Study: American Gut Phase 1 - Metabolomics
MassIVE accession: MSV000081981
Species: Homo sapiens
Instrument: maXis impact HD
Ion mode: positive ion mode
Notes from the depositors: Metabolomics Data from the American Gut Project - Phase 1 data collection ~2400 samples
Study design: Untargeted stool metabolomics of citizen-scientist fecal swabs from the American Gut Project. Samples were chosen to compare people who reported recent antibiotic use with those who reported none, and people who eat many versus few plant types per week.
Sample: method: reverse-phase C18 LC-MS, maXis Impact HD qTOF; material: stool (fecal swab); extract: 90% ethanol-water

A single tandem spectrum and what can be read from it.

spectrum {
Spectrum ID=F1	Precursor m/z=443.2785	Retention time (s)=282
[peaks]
<425.271, 178>
<408.262, 249>
<407.258, 1000> "C27H35O3+ loss of 2 H2O"
<397.274, 212>
<389.245, 183> "C27H33O2+ loss of 3 H2O"
<379.260, 156> "C26H35O2+ loss of CH2O2 + H2O"
<173.095, 331> "C12H13O+"
<171.080, 175> "C12H11O+"
<161.097, 100>
<147.081, 297> "C10H11O+"
}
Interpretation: Likely formula C27H38O5 ([M+H]+, ion C27H39O5+).
